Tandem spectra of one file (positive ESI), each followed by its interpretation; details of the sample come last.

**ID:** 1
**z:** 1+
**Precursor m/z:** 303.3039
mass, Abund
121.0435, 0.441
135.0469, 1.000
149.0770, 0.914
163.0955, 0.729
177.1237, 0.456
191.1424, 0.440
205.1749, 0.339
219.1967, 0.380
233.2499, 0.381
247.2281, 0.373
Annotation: Ion formula probably C22H39+. A better scan would help confirm this. Much of the strong signal is not assigned to this ion. Observed at 830 s.

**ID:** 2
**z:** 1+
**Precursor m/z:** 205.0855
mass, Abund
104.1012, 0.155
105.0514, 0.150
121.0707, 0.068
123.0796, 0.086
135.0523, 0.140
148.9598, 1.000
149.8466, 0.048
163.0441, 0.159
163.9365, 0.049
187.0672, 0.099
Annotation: Ion formula probably C12H13O3+. A better scan would help confirm this. Much of the strong signal is not assigned to this ion. Observed at 840 s.

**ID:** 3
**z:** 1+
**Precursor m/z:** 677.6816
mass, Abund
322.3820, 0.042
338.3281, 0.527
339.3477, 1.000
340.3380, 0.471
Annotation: Composition C44H87N2O2+; not identified further. What was isolated is the M+2 isotope of that ion. Observed at 828 s.

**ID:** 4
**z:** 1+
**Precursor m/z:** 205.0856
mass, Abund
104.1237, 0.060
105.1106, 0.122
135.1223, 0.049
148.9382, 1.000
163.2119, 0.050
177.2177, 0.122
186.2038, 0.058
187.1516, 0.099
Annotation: Ion formula probably C12H13O3+. A better scan would help confirm this. Much of the strong signal is not assigned to this ion. Observed at 797 s.

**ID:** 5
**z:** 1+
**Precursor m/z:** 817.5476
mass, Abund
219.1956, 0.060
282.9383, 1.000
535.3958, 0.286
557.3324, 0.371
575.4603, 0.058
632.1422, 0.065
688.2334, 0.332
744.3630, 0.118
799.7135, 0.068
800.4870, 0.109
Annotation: Ion formula probably C48H73N4O7+. Another ion of the same compound would help confirm this. Much of the strong signal is not assigned to this ion. Observed at 809 s.

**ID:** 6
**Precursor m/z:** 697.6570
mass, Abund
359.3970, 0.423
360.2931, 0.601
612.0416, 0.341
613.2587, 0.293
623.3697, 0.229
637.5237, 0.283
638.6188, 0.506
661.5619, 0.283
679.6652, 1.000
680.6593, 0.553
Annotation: Composition C44H86N2NaO2+; not identified further. Another ion of the same compound would help confirm this. Observed at 831 s.

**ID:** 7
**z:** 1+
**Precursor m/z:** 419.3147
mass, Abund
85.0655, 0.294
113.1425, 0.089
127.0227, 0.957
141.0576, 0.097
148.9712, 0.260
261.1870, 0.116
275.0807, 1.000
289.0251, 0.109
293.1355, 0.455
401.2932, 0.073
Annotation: Composition C26H43O4+; not identified further. A better scan would help confirm this. Much of the strong signal is not assigned to this ion. Observed at 812 s.

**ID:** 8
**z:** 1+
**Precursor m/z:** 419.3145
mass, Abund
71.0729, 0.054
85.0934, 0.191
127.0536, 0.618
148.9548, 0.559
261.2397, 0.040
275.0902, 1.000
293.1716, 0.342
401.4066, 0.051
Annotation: Ion formula probably C26H43O4+. A better scan would help confirm this. Much of the strong signal is not assigned to this ion. Observed at 841 s.

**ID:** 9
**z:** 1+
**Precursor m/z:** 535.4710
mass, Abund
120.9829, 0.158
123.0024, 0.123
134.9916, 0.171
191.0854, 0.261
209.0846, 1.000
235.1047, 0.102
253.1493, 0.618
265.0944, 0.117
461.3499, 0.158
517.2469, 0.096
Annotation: Composition C34H63O4+; not identified further. A better scan would help confirm this. Observed at 813 s.

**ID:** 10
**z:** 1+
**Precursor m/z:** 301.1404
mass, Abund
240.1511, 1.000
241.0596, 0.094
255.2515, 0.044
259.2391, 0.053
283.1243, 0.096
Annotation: Composition C16H22NaO4+; not identified further. Another ion of the same compound would help confirm this. Observed at 777 s.

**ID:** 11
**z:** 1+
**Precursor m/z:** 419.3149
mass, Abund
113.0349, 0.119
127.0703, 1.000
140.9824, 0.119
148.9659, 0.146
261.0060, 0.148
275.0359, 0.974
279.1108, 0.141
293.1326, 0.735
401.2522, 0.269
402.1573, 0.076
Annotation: Composition C26H43O4+; not identified further. A better scan would help confirm this. Much of the strong signal is not assigned to this ion. Observed at 774 s.

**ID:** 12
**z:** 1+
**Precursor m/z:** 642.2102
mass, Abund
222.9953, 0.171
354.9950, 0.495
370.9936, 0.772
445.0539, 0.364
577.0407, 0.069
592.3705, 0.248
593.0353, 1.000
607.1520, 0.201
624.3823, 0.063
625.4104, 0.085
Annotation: Reads as siloxane background ion. A better scan would help confirm this. Confidence 0.93. Observed at 782 s.

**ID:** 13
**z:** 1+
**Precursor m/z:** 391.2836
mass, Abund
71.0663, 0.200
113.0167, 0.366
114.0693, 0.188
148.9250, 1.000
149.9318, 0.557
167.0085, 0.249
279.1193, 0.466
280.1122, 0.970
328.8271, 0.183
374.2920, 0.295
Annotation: Ion formula probably C24H39O4+. A better scan would help confirm this. Much of the strong signal is not assigned to this ion. Observed at 792 s.

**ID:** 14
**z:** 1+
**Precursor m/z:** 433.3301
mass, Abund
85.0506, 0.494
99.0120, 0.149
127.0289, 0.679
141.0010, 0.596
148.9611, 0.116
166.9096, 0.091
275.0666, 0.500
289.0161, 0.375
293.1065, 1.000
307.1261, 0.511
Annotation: Ion formula probably C27H45O4+. A better scan would help confirm this. Much of the strong signal is not assigned to this ion. Observed at 834 s.

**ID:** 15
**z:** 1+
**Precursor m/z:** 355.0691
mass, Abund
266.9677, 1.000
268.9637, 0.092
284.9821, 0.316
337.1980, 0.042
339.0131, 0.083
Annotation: Reads as inorganic or metal-containing ion. Confidence 0.80. Observed at 817 s.

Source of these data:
Source: Homo sapiens
Acquired on: LTQ Velos ETD
Preparation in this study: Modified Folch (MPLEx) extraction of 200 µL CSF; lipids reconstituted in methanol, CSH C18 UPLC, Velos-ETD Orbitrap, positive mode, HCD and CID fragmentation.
Material: cerebrospinal fluid
Method: lipidomics LC-MS/MS positive mode
Clinical group: undiagnosed disease patient or family member
Data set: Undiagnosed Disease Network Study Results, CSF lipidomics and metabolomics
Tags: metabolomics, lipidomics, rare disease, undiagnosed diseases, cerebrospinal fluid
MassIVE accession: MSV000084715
